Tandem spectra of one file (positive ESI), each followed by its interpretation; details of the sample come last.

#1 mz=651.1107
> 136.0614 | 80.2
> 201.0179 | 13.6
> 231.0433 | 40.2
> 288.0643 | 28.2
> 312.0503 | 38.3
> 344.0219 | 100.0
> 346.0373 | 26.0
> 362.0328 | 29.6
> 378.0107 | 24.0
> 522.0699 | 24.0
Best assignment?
Precursor loses C5H7NO3 to 522.0699. Low-mass fragments fit 136.0614 C5H6N5+. Formula: undetermined. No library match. tR 19 s.

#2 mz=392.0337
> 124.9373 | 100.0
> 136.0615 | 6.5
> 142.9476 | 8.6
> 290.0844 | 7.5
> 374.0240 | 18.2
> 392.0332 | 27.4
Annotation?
Precursor loses H2O to 374.0240. Low-mass fragments fit 136.0615 C5H6N5+. Tentative formulas, best first: C11H16N5O5P2S+ 0.20. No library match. tR 18 s.

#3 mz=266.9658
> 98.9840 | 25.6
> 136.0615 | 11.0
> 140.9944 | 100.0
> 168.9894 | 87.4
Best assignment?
Likely 2,3-Bisphosphoglyceric acid, O=C(O)C(COP(=O)(O)O)OP(=O)(O)O (C3H8O10P2, [M+H]+). Likely class: Organic phosphonic acids and derivatives. tR 20 s.
Structure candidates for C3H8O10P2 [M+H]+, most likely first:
- 2,3-Bisphosphoglyceric acid, O=C(O)C(COP(=O)(O)O)OP(=O)(O)O (0.77)
- 1,3-Bisphosphoglyceric acid, O=C(OP(=O)(O)O)C(O)COP(=O)(O)O (0.09)
- (1,2-dihydroxy-3-oxo-3-phosphonooxypropyl)phosphonic acid, O=C(OP(=O)(O)O)C(O)C(O)P(=O)(O)O (0.03)
- something else (0.11)
Annotated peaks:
- m/z 98.9840 H4O4P+
- m/z 140.9944 C2H6O5P+
- m/z 168.9894 C3H6O6P+

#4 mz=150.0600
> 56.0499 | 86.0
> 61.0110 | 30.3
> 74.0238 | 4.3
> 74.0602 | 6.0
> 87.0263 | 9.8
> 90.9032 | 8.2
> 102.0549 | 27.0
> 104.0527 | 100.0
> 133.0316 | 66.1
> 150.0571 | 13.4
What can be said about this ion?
C5H12NO2S+; most likely C5H11NO2S as [M+H]+. No structure assigned. Likely class: Carboxylic acids and derivatives. tR 20 s.
Structure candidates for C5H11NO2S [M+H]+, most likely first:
- Methionine, CSCCC(N)C(=O)O (0.15)
- something else (0.85)
Annotated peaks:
- m/z 56.0499 C3H6N+
- m/z 61.0110 C2H5S+
- m/z 74.0238 C2H4NO2+
- m/z 74.0602 C3H8NO+
- m/z 87.0263 C4H7S+
- m/z 102.0549 C4H8NO2+
- m/z 104.0527 C4H10NS+
- m/z 133.0316 C5H9O2S+
- m/z 150.0571 precursor

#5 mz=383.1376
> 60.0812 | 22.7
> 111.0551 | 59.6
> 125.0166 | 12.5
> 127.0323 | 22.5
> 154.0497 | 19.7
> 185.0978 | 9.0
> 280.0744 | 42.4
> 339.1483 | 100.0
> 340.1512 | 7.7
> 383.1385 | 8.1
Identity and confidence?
C16H23N4O5S+; most likely C16H22N4O5S as [M+H]+. No structure assigned. Likely class: Lactams. tR 20 s.
Annotated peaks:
- m/z 60.0812 C3H10N+
- m/z 111.0551 C5H7N2O+
- m/z 125.0166 C5H5N2S+
- m/z 127.0323 C5H7N2S+
- m/z 154.0497 C7H8NO3+
- m/z 280.0744 C12H14N3O3S+
- m/z 339.1483 C15H23N4O3S+
- m/z 383.1385 precursor

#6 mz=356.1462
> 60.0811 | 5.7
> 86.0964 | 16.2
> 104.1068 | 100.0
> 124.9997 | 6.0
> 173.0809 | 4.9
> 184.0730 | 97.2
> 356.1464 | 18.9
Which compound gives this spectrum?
A weak lead: LPC 5:1;O, C13H26NO8P, [M+H]+. tR 22 s.
Annotated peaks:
- m/z 60.0811 C3H10N+
- m/z 86.0964 C5H12N+
- m/z 104.1068 C5H14NO+
- m/z 124.9997 C2H6O4P+
- m/z 173.0809 C8H13O4+
- m/z 184.0730 C5H15NO4P+
- m/z 356.1464 precursor

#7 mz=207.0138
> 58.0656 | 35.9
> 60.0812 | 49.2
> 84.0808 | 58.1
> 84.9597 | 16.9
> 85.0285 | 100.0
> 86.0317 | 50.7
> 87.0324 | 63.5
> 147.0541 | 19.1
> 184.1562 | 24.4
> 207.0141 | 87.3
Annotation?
Formula: undetermined. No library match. tR 16 s.

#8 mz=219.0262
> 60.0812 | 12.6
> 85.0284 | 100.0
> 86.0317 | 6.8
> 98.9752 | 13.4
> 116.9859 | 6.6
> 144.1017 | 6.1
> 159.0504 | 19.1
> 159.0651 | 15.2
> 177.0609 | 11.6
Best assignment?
Low-mass fragments fit 85.0284 C4H5O2+. Formula: undetermined. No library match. tR 16 s.

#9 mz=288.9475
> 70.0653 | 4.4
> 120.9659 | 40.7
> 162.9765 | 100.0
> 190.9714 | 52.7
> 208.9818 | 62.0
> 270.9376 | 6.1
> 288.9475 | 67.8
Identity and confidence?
Tentatively 2,3-Bisphosphoglyceric acid, O=C(O)C(COP(=O)(O)O)OP(=O)(O)O or a related isomer (C3H8O10P2, [M+Na]+). tR 20 s.
Structure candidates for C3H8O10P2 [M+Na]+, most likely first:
- 2,3-Bisphosphoglyceric acid, O=C(O)C(COP(=O)(O)O)OP(=O)(O)O (0.39)
- 1,3-Bisphosphoglyceric acid, O=C(OP(=O)(O)O)C(O)COP(=O)(O)O (0.08)
- something else (0.53)
Annotated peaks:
- m/z 162.9765 C2H5NaO5P+
- m/z 190.9714 C3H5NaO6P+
- m/z 208.9818 C3H7NaO7P+
- m/z 270.9376 C3H6NaO9P2+
- m/z 288.9475 precursor

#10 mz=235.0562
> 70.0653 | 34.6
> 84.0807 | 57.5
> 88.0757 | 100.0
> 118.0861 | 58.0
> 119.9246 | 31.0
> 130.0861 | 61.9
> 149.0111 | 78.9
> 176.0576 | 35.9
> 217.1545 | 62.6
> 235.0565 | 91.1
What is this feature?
Formula: undetermined. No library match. tR 16 s.

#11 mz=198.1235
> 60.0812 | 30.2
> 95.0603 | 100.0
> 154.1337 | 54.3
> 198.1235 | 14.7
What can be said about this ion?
Likely Hercynine, C[N+](C)(C)C(Cc1cnc[nH]1)C(=O)[O-] (C9H15N3O2, [M+H]+). tR 18 s.
Structure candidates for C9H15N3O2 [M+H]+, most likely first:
- Hercynine, C[N+](C)(C)C(Cc1cnc[nH]1)C(=O)[O-] (0.71)
- something else (0.29)
Annotated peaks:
- m/z 60.0812 C3H10N+ protonated trimethylamine
- m/z 95.0603 C5H7N2+
- m/z 154.1337 C8H16N3+
- m/z 198.1235 precursor

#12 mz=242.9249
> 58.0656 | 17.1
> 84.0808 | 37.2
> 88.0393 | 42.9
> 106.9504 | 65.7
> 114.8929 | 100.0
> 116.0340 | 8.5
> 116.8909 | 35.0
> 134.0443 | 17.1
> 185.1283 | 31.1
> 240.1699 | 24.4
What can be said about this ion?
Reads as inorganic or metal-containing ion. A better scan would help confirm this. tR 14 s.

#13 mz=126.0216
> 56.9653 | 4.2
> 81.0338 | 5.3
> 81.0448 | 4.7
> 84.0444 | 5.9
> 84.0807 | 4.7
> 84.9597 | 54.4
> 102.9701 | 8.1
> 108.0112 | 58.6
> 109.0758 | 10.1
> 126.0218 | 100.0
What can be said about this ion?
Best structure, with high confidence: Taurine, NCCS(=O)(=O)O (C2H7NO3S, [M+H]+). tR 19 s.

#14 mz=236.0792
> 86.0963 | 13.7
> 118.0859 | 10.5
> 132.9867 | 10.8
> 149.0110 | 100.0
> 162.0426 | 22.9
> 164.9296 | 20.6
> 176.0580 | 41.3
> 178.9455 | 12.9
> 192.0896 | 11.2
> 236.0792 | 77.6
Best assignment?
Tentatively Hercynine, C[N+](C)(C)C(Cc1cnc[nH]1)C(=O)[O-] (C9H15N3O2, [M+K]+). Likely class: Carboxylic acids and derivatives. This ion alone may not settle the call. tR 15 s.
Annotated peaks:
- m/z 86.0963 C5H12N+
- m/z 118.0859 C5H12NO2+
- m/z 149.0110 C5H6KN2O+
- m/z 162.0426 C6H9KN3+
- m/z 176.0580 C7H11KN3+
- m/z 192.0896 C8H15KN3+
- m/z 236.0792 precursor

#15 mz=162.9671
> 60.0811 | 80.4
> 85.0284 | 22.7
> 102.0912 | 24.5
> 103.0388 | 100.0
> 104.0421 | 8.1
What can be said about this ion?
Reads as inorganic or metal-containing ion. A better scan would help confirm this. tR 14 s.

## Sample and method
Organism: Mus musculus
Acquired on: Q Exactive
Preparation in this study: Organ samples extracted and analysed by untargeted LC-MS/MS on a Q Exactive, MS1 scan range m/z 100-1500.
Material: blood
Sex: female
Data set: ABX 3D Mouse Plates 22-28
Accession: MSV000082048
